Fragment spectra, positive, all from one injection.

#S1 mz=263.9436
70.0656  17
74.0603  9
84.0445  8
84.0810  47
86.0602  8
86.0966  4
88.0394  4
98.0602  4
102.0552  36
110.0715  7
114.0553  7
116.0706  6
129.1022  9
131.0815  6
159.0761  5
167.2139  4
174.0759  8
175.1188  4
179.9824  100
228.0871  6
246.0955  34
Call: No annotation. Retention 1.1 min.

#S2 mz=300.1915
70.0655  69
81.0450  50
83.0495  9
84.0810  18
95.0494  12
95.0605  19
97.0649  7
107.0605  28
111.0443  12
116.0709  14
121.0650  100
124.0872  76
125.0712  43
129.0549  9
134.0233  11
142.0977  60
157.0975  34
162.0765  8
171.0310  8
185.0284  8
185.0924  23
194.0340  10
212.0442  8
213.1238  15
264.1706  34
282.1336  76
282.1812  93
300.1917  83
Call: Losses from the precursor: H2O to 282.1812, 2 H2O to 264.1706. Fragments with one fitting formula: 162.0765 C6H12NO4+, 157.0975 C7H13N2O2+, 142.0977 C6H12N3O+, 129.0549 C6H9O3+, 125.0712 C6H9N2O+, 124.0872 C6H10N3+, 121.0650 C8H9O+, 116.0709 C5H10NO2+, 111.0443 C6H7O2+, 107.0605 C6H7N2+, 97.0649 C6H9O+, 95.0605 C5H7N2+, 95.0494 C6H7O+, 84.0810 C5H10N+, 83.0495 C5H7O+, 81.0450 C4H5N2+, 70.0655 C4H8N+. Possible markers: 84.0810 (lysine or pipecolate immonium), 70.0655 (proline immonium). Retention 1.8 min.

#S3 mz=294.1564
72.0811  11 (C4H10N+)
81.0338  7 (C5H5O+)
84.0446  35 (C4H6NO+)
84.0810  10 (C5H10N+)
85.0286  16 (C4H5O2+)
86.0966  29 (C5H12N+)
88.0395  18 (C3H6NO2+)
97.0286  17 (C5H5O2+)
112.0393  7 (C5H6NO2+)
120.0810  99 (C8H10N+)
126.0552  8 (C6H8NO2+)
127.0392  8 (C6H7O3+)
130.0501  54 (C5H8NO3+)
132.1021  22 (C6H14NO2+)
143.0578  8
144.1022  10 (C7H14NO2+)
147.0766  45
154.0504  8 (C7H8NO3+)
161.0686  7
164.1073  22 (C10H14NO+)
210.1129  43 (C11H16NO3+ loss of CH8O4)
212.1283  15 (C11H18NO3+ loss of CH6O4)
230.1390  60 (C11H20NO4+ loss of CH2O2 + H2O)
248.0774  12
248.1497  11 (C11H22NO5+ loss of CH2O2)
258.1338  77 (C12H20NO5+ loss of 2 H2O)
276.0515  11
276.1441  100 (C12H22NO6+ loss of H2O)
Call: C12H24NO7+; most likely C12H23NO7 as [M+H]+. No structure assigned. Likely class: Carboxylic acids and derivatives. (p = 0.90). Retention 2.6 min.
Candidates for C12H23NO7 [M+H]+, with the chance of each: CC(C)CC(NC(C=O)C(O)C(O)C(O)CO)C(=O)O (0.07); CC(C)CC(NCC(=O)C(O)C(O)C(O)CO)C(=O)O (0.06); other (0.87)

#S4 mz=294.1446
72.0811  8 (C4H10N+)
84.0445  16 (C4H6NO+)
84.0809  3
86.0967  2
96.0445  3
101.0709  3
103.0541  3
114.0551  3
114.0914  4 (C6H12NO+)
118.0864  2
120.0809  100 (C8H10N+)
130.0500  44 (C5H8NO3+)
131.0494  3
142.0500  4
147.0765  50 (C5H11N2O3+)
150.0915  23 (C9H12NO+)
165.1026  4
196.0968  11 (C10H14NO3+ loss of C4H6N2O)
212.0919  4
230.1025  15
248.1128  13
258.0972  24
276.1078  10
276.1429  4
277.1179  6 (C14H17N2O4+ loss of NH3)
294.1456  9 (C14H20N3O4+ precursor)
Call: Likely Phe-Gln, NC(=O)CCC(NC(=O)C(N)Cc1ccccc1)C(=O)O or a close isomer (C14H19N3O4, [M+H]+). Likely class: Carboxylic acids and derivatives. (p = 0.85). Retention 2.9 min.
Candidates for C14H19N3O4 [M+H]+, with the chance of each: Phe-Gln, NC(=O)CCC(NC(=O)C(N)Cc1ccccc1)C(=O)O (0.85); other (0.15)

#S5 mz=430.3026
70.0655  6 (C4H8N+)
72.0812  44 (C4H10N+)
84.0811  33 (C5H10N+)
86.0967  81 (C5H12N+)
129.1025  40 (C6H13N2O+)
130.0865  34 (C6H12NO2+)
136.0621  21 (C5H6N5+)
143.1182  9 (C7H15N2O+)
147.1131  52 (C6H15N2O2+)
157.1340  54 (C8H17N2O+)
171.1133  5 (C8H15N2O2+)
172.9533  2
185.1288  34 (C9H17N2O2+)
185.1655  3
197.1042  2
228.1725  4
239.1766  2
246.1815  34 (C11H24N3O3+)
260.1972  8 (C12H26N3O3+)
268.1044  2
284.1974  4 (C14H26N3O3+)
298.1144  4
430.3044  100 (C20H40N5O5+ precursor)
Call: [M+H]+ of C20H39N5O5; a weak lead is CCC(C)C(N)C(=O)NC(C(=O)NC(C)C(=O)NC(CCCCN)C(=O)O)C(C)C or something close to it. Likely class: Polypeptides. (p = 0.52). Retention 3.2 min.

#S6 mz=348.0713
86.0966  6 (C5H12N+)
97.0286  7 (C5H5O2+)
136.0620  100 (C5H6N5+)
173.1287  2
250.8805  2
267.8826  11
268.8910  11
285.8934  8
348.0712  4 (C10H15N5O7P+ precursor)
Call: Tentatively adenosine 5'-monophosphate, Nc1ncnc2c1ncn2C1OC(COP(=O)(O)O)C(O)C1O (C10H14N5O7P, [M+H]+). Likely class: Purine nucleotides. (p = 0.62). Retention 3.7 min.
Candidates for C10H14N5O7P [M+H]+, with the chance of each: adenosine 5'-monophosphate, Nc1ncnc2c1ncn2C1OC(COP(=O)(O)O)C(O)C1O (0.62); 7-(5-O-phosphono-ribofuranosyl)-7H-purin-2-amine, N=c1nc2ncn(C3OC(COP(=O)(O)O)C(O)C3O)c2c[nH]1 (0.05); Alpha-adenosine monophosphate, Nc1ncnc2ncn(C3OC(COP(=O)(O)O)C(O)C3O)c12 (0.04); 2'-Adenylic acid, Nc1ncnc2c1ncn2C1OC(CO)C(O)C1OP(=O)(O)O (0.03); other (0.26)

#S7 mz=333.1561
72.0811  7 (C4H10N+)
84.0446  19 (C4H6NO+)
86.0966  9 (C5H12N+)
101.0711  5 (C4H9N2O+)
130.0506  23 (C5H8NO3+)
130.0654  75 (C9H8N+)
132.0811  37 (C9H10N+)
142.0653  5 (C10H8N+)
147.0766  20 (C5H11N2O3+)
159.0921  100 (C10H11N2+)
160.0759  8 (C10H10NO+)
170.0603  69 (C11H8NO+)
185.0560  5 (C7H9N2O4+)
185.1649  4
187.0870  4
299.1024  27
316.1293  19 (C16H18N3O4+ loss of NH3)
333.1552  8 (C16H21N4O4+ precursor)
Call: [M+H]+ of C16H20N4O4; a weak lead is tryptophylglutamine, NC(=O)CCC(NC(=O)C(N)Cc1c[nH]c2ccccc12)C(=O)O or something close to it. Likely class: Carboxylic acids and derivatives. (p = 0.54). Retention 5.9 min.
Candidates for C16H20N4O4 [M+H]+, with the chance of each: tryptophylglutamine, NC(=O)CCC(NC(=O)C(N)Cc1c[nH]c2ccccc12)C(=O)O (0.54); Tryptophyl-Gamma-glutamate, NC(CCC(=O)NC(=O)C(N)Cc1c[nH]c2ccccc12)C(=O)O (0.03); other (0.43)

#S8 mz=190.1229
70.0657  5 (C4H8N+)
72.0813  17 (C4H10N+)
80.0499  4 (C5H6N+)
81.0337  9 (C5H5O+)
84.0810  6 (C5H10N+)
85.0287  3
85.0651  7 (C5H9O+)
87.0442  4
88.0758  7 (C4H10NO+)
91.0544  65 (C7H7+ loss of C5H9NO)
102.0914  7 (C5H12NO+ loss of C7H4)
120.0810  29 (C8H10N+ loss of C4H6O)
122.0602  7 (C7H8NO+ loss of C5H8)
130.0864  5
134.0964  4 (C9H12N+ loss of C3H4O)
136.0760  7 (C8H10NO+ loss of C4H6)
144.0811  6 (C10H10N+ loss of C2H6O)
144.1022  13
146.0606  6 (C9H8NO+ loss of C3H8)
148.0760  15 (C9H10NO+ loss of C3H6)
162.0919  14 (C10H12NO+ loss of C2H4)
166.9465  4
172.0759  7
172.0973  19
184.9564  17
185.0300  6
186.9359  5
190.1232  100 (C12H16NO+ precursor)
Call: Ion formula probably C12H16NO+. (p = 0.78). Retention 6.7 min.

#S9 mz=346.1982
70.0655  7 (C4H8N+)
72.0811  100 (C4H10N+)
73.0845  2
84.0446  2
84.0810  3
86.0966  4
88.0394  2
102.0551  4 (C4H8NO2+)
129.1025  3
148.0606  9 (C5H10NO4+)
171.1495  50 (C9H19N2O+)
199.1444  17 (C10H19N2O2+)
247.1292  4 (C10H19N2O5+ loss of C5H9NO)
Call: [M+H]+ of C15H27N3O6; a weak lead is Val-Val-Glu, CC(C)C(N)C(=O)NC(C(=O)NC(CCC(=O)O)C(=O)O)C(C)C or something close to it. Likely class: Polypeptides. (p = 0.53). Retention 7.3 min.
Candidates for C15H27N3O6 [M+H]+, with the chance of each: Val-Val-Glu, CC(C)C(N)C(=O)NC(C(=O)NC(CCC(=O)O)C(=O)O)C(C)C (0.38); other (0.62)

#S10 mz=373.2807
70.0655  8 (C4H8N+)
72.0812  14 (C4H10N+)
84.0446  9 (C4H6NO+)
84.0810  20 (C5H10N+)
86.0966  37 (C5H12N+)
95.0605  71 (C5H7N2+)
96.0637  29
102.0551  3
112.0871  42 (C5H10N3+)
113.0838  2
113.0905  17
116.0707  3
129.1024  22 (C6H13N2O+)
144.0658  24 (C6H10NO3+)
147.0766  8 (C5H11N2O3+)
161.0924  25 (C6H13N2O3+)
183.1493  2
185.1651  6 (C10H21N2O+)
192.1497  5 (C11H18N3+)
193.1534  10
199.1809  5 (C11H23N2O+)
210.1605  57 (C11H20N3O+)
211.1639  100
274.1763  2
373.2827  5 (C18H37N4O4+ precursor)
Call: The ion is C18H37N4O4+. Likely class: Polypeptides. This scan alone may not settle the call. (p = 0.95). Retention 7.6 min.

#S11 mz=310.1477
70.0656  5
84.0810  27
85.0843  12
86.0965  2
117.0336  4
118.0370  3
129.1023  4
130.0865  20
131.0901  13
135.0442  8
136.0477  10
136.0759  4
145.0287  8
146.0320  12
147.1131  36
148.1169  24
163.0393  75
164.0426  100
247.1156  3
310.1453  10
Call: [M+H]+ of C15H20N2O5; a weak lead is Caffeoyl lysine, NC(CCCCNC(=O)C=Cc1ccc(O)c(O)c1)C(=O)O or something close to it. The selected precursor is its M+1 isotope peak. (p = 0.63). Retention 7.6 min.

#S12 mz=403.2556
70.0655  8 (C4H8N+)
72.0811  59 (C4H10N+)
74.0604  10 (C3H8NO+)
83.0606  2
84.0446  12 (C4H6NO+)
84.0810  3
86.0966  100 (C5H12N+)
101.0711  18 (C4H9N2O+)
116.0709  2
120.0810  3
129.0658  2
129.1022  4 (C6H13N2O+)
134.0814  3
142.1228  6 (C8H16NO+)
143.1181  12 (C7H15N2O+)
144.0657  9 (C6H10NO3+)
146.1177  5 (C7H16NO2+)
161.0925  8 (C6H13N2O3+)
171.1132  4
173.1292  3
185.1645  2
187.1444  84 (C9H19N2O2+)
189.1236  37 (C8H17N2O3+)
197.1286  3
212.1029  4 (C9H14N3O3+)
215.1395  45 (C10H19N2O3+)
233.1491  3
314.2072  4
Call: C18H35N4O6+; most likely C18H34N4O6 as [M+H]+. No structure assigned. (p = 0.90). Retention 7.8 min.

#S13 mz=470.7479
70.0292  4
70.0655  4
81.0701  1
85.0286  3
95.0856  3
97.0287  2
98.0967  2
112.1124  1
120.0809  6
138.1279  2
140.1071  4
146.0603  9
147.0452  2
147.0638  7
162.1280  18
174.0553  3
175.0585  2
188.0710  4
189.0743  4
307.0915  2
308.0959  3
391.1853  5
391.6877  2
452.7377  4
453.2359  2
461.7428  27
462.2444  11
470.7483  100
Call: Losses from the precursor: H2O to 452.7377. Fragments with one fitting formula: 162.1280 C11H16N+, 140.1071 C8H14NO+, 138.1279 C9H16N+, 120.0809 C8H10N+, 112.1124 C7H14N+, 98.0967 C6H12N+, 97.0287 C5H5O2+, 95.0856 C7H11+, 85.0286 C4H5O2+, 81.0701 C6H9+, 70.0655 C4H8N+, 70.0292 C3H4NO+. Possible markers: 120.0809 (phenylalanine immonium). Retention 8.3 min.

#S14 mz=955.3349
85.0287  2
135.0442  4 (C8H7O2+)
137.0599  9 (C8H9O2+)
145.0287  6 (C9H5O2+)
154.0865  6 (C8H12NO2+)
163.0393  100 (C9H7O3+)
316.1180  26 (C17H18NO5+)
478.1715  19 (C23H28NO10+)
Call: C46H55N2O20+; most likely C46H51NO20 as [M+NH4]+. No structure assigned. (p = 0.74). Retention 8.4 min.

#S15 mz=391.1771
70.0656  9 (C4H8N+)
86.0966  100 (C5H12N+)
87.0999  19
104.0530  9
120.0809  7 (C8H10N+)
130.0654  19 (C9H8N+)
130.0864  17 (C6H12NO2+)
131.0904  4
132.0809  13 (C9H10N+)
144.0810  10 (C10H10N+)
147.0476  7
149.0237  8 (C8H5O3+)
159.0920  41 (C10H11N2+)
164.0742  22
165.0779  6
170.0603  12 (C11H8NO+)
188.0707  3
199.1808  27
200.1842  15
215.0821  2
217.0979  4
227.1762  6
228.1791  6
229.1234  3
244.1083  7 (C13H14N3O2+)
245.0923  19 (C13H13N2O3+)
277.1583  3
374.1505  5 (C22H20N3O3+ loss of NH3)
Call: [M+H]+ of C22H22N4O3; a weak lead is H-trp-trp-oh, NC(Cc1c[nH]c2ccccc12)C(=O)NC(Cc1c[nH]c2ccccc12)C(=O)O or something close to it. (p = 0.58). Retention 8.4 min.
Candidates for C22H22N4O3 [M+H]+, with the chance of each: H-trp-trp-oh, NC(Cc1c[nH]c2ccccc12)C(=O)NC(Cc1c[nH]c2ccccc12)C(=O)O (0.58); other (0.42)

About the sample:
Sample origin: Solanum lycopersicum
Mass spectrometer: Q Exactive
Preparation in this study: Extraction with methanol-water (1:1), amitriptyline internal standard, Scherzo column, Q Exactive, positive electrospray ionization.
Sample metadata: method: Scherzo column, positive ESI, Q Exactive; material: Locular Tissue; extract: methanol-water (1:1)
Study: Tomato Endophyte Positive Mode
